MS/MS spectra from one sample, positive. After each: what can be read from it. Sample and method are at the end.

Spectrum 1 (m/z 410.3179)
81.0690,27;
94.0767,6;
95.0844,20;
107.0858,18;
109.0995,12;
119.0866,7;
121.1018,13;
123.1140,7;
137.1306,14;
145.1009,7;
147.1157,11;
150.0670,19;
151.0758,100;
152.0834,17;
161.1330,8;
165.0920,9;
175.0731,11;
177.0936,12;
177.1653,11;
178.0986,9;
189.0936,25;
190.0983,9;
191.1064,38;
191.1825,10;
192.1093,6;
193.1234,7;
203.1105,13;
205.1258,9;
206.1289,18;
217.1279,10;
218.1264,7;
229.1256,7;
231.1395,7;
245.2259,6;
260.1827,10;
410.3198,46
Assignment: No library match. No confident formula. Low-mass fragments fit 161.1330 C12H17+, 151.0758 C9H11O2+, 145.1009 C11H13+, 121.1018 C9H13+, 107.0858 C8H11+. Retention time: 494 s.

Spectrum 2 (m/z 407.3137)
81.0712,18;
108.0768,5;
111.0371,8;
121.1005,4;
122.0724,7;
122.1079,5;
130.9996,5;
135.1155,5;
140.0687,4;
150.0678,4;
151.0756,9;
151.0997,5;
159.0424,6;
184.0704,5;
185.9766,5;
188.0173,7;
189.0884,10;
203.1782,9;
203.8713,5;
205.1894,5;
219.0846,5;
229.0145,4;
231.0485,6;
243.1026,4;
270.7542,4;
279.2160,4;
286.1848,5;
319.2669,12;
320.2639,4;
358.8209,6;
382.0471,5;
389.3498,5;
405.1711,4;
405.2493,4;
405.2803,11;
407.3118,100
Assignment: Ion formula C23H44NaO4+; adduct and structure open. This ion alone may not settle the call. Retention time: 503 s.

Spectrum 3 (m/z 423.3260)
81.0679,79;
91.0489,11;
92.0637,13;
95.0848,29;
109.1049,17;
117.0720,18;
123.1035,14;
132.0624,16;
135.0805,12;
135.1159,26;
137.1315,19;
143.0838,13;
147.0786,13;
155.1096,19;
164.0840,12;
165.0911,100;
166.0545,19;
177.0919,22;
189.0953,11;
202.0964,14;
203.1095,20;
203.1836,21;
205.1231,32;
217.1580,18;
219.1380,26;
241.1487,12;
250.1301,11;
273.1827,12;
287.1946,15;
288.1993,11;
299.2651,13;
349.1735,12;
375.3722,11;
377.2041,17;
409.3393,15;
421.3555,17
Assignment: Ion formula C29H43O2+; adduct and structure open. Much of the strong signal is not assigned to this ion. Retention time: 509 s.

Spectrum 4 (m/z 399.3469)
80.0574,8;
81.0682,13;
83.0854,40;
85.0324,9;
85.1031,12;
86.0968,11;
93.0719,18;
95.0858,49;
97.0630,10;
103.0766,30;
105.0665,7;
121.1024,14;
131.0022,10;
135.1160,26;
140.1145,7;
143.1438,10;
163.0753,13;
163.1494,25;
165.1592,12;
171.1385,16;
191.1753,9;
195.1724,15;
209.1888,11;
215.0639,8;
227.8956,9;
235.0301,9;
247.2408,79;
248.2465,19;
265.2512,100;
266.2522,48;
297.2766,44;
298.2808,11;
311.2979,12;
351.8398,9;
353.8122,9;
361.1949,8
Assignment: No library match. No confident formula. Low-mass fragments fit 171.1385 C10H19O2+, 143.1438 C9H19O+, 95.0858 C7H11+, 86.0968 C5H12N+, 83.0854 C6H11+. Retention time: 517 s.

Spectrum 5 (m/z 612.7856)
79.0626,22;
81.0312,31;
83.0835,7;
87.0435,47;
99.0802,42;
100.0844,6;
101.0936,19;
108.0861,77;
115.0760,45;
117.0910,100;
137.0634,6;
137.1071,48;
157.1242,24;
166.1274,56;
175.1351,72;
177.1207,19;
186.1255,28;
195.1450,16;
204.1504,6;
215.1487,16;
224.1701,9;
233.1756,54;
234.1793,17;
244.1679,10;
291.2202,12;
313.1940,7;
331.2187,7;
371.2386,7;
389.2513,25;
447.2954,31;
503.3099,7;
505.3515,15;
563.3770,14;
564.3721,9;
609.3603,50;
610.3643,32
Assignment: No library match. No confident formula. Low-mass fragments fit 137.1071 C8H13N2+, 117.0910 C6H13O2+, 115.0760 C6H11O2+, 87.0435 C4H7O2+. Retention time: 577 s.

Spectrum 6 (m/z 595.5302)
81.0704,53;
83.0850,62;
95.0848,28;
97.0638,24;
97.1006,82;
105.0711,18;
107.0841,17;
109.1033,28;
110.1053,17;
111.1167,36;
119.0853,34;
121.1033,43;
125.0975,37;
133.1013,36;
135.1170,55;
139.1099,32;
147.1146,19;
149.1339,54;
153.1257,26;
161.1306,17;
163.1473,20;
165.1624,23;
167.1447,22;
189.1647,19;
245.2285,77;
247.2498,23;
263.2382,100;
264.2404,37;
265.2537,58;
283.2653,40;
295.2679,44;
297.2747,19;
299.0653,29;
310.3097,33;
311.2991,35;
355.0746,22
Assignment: Tentative composition C37H71O5+. A better scan would help confirm this. Retention time: 592 s.

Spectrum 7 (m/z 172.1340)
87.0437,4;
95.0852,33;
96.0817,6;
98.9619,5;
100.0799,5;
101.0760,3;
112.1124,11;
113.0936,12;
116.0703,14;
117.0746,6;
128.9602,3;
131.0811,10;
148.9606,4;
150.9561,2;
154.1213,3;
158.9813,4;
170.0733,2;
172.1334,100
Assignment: Tentative composition C9H18NO2+. Retention time: 602 s.
Peaks:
- 172.1334 C9H18NO2+ precursor
- 116.0703 C5H10NO2+ (C4H8 lost)
- 112.1124 C7H14N+ (C2H4O2 lost)
- 96.0817 C6H10N+ (C3H8O2 lost)
- 95.0852 C7H11+ (C2H7NO2 lost)
- 87.0437 C4H7O2+ (C5H11N lost)

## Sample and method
Organism: Homo sapiens
Acquired on: maXis
Study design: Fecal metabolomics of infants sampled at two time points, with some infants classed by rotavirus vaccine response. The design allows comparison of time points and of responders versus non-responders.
Extract: ethanol extraction
Clinical group: rotavirus vaccine responder
Material: stool
Recent antibiotic use: <1 week
Study: CMI - UVA Fecal Metabolomics 10.11.2018
